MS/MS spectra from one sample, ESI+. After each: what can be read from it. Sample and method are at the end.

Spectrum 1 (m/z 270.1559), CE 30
270.1560 = 1.000 = precursor
193.0971 = 0.752 = C10H13N2O2+ loss of CH7N3O
252.1454 = 0.365 = C11H18N5O2+ loss of H2O
211.1076 = 0.157 = C10H15N2O3+ loss of CH5N3
226.8495 = 0.140
226.8525 = 0.117
235.1189 = 0.112 = C11H15N4O2+ loss of H2O + NH3
98.0601 = 0.078 = C5H8NO+
226.8428 = 0.076
226.8571 = 0.054
226.8596 = 0.052
165.0658 = 0.052 = C8H9N2O2+
226.8407 = 0.051
165.1022 = 0.044 = C9H13N2O+
226.8457 = 0.038
192.1131 = 0.037 = C10H14N3O+ loss of CH6N2O2
70.0652 = 0.028
183.1128 = 0.027
166.0862 = 0.026
210.1235 = 0.024
C11H20N5O3+; most likely C11H19N5O3 as [M+H]+. No structure assigned.
Chance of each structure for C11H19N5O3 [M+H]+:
- N=C(N)NCCCC1NC(=O)C2(O)CCCN2C1=O (in silico): 0.16
- N=C(N)NCCCC1(O)NC(=O)C2CCCN2C1=O (in silico): 0.03
- other: 0.81

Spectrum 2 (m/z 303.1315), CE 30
160.0368 = 1.000 = C7H7NNaO2+
166.0838 = 0.491 = C7H13NNaO2+
144.1019 = 0.476 = C7H14NO2+
116.0470 = 0.436 = C6H7NNa+
303.1315 = 0.388 = precursor
160.0968 = 0.069 = C7H14NO3+
259.1415 = 0.038
Ion formula probably C14H20N2NaO4+.

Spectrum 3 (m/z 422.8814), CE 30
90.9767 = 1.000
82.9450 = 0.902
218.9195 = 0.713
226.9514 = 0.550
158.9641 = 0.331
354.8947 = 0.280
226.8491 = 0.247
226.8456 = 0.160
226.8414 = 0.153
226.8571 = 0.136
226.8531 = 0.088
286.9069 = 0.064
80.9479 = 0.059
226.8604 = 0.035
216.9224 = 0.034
Reads as inorganic or metal-containing ion.

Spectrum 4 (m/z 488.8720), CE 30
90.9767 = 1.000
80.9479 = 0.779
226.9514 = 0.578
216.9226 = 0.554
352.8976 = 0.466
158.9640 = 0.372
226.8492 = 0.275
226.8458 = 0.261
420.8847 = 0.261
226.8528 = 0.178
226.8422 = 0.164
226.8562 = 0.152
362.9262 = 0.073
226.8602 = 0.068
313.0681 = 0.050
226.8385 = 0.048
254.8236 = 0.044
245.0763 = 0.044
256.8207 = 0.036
Reads as inorganic or metal-containing ion.

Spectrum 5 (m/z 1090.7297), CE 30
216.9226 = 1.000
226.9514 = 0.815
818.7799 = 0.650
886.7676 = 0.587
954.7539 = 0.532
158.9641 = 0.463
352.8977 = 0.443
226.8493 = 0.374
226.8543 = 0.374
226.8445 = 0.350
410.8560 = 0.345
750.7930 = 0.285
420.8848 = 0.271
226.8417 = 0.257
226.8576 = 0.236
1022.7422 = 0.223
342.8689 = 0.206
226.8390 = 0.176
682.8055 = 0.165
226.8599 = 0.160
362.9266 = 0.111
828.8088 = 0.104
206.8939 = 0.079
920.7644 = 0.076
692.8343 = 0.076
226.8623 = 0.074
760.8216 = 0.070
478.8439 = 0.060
Probably not a sample metabolite as such: salt cluster ion, C14O14Cl2F21Na10+.

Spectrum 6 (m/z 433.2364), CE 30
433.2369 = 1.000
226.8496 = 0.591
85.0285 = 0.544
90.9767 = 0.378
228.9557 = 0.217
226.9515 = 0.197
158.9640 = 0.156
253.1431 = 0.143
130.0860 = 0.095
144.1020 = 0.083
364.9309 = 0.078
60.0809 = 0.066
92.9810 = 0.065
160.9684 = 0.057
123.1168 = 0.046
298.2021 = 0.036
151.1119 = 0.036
Small ions: 151.1119 C10H15O+, 144.1020 C7H14NO2+, 130.0860 C6H12NO2+, 123.1168 C9H15+, 85.0285 C4H5O2+, 60.0809 C3H10N+. Often a marker: 85.0285 (the acylcarnitine marker); isomers are possible.

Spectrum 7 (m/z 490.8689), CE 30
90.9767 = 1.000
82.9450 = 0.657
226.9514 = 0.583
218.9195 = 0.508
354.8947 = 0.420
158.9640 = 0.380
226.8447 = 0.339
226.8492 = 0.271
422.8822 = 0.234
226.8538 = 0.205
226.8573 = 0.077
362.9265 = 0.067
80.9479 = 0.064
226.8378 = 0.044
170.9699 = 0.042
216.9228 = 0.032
Reads as inorganic or metal-containing ion.

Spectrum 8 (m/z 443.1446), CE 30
267.1128 = 1.000 = C16H15N2O2+
443.1449 = 0.452 = precursor
252.0893 = 0.055
Ion formula probably C22H23N2O8+.
Chance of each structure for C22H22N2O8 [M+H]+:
- Cc1ccccc1-n1c(C)nc2ccc(OC3OC(C(=O)O)C(O)C(O)C3O)cc2c1=O: 0.34
- other: 0.66

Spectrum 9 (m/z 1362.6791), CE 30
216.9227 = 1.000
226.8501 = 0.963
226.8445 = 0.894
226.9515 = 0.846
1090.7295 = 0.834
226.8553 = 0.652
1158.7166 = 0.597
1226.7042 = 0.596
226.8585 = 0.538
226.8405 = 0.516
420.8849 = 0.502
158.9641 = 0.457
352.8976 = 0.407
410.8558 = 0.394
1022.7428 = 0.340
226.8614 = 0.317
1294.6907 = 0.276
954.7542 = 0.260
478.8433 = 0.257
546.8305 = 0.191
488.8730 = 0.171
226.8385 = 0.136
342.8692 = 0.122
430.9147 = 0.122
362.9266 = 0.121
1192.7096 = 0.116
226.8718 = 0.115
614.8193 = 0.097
Probably not a sample metabolite as such: salt cluster ion, C18O18Cl2F27Na12+.

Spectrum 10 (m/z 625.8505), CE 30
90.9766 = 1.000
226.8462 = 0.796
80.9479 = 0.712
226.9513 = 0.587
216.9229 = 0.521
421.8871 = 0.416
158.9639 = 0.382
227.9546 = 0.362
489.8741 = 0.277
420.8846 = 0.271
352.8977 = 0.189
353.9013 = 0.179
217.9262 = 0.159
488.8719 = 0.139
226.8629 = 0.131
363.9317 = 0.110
Reads as inorganic or metal-containing ion.

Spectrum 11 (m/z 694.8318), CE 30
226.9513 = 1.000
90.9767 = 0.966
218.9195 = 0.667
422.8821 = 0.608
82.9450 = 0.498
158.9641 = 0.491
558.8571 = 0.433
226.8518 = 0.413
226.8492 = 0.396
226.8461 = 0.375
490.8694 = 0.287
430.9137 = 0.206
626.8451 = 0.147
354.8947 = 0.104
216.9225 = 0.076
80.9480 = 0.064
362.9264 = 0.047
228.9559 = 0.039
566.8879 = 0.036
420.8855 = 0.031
Reads as inorganic or metal-containing ion.

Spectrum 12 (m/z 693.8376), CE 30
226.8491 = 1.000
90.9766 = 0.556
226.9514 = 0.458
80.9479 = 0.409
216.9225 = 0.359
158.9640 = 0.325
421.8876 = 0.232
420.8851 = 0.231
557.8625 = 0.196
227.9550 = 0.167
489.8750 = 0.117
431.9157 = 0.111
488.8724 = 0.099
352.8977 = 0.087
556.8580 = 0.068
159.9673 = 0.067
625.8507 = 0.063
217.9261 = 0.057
Reads as inorganic or metal-containing ion.

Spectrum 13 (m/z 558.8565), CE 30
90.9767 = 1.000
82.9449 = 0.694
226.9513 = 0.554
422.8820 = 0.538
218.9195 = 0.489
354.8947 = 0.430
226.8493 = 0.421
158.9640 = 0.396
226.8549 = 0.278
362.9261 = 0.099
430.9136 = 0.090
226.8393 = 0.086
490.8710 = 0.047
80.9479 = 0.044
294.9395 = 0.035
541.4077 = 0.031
Reads as inorganic or metal-containing ion.

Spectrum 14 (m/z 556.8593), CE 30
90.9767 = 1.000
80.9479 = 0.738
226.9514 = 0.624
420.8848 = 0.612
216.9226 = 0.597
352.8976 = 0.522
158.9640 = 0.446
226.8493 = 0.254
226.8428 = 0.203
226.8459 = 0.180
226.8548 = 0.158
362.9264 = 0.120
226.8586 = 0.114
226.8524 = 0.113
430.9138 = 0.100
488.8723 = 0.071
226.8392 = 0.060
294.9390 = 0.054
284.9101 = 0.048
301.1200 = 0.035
Reads as inorganic or metal-containing ion.

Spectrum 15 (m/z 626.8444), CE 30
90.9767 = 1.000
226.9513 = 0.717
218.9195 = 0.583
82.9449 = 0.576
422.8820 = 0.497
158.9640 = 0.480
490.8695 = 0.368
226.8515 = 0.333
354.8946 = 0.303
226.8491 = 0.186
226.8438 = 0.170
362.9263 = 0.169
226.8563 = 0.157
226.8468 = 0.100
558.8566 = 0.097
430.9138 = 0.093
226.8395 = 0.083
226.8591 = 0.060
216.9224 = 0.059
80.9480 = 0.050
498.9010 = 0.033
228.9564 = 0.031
Reads as inorganic or metal-containing ion.
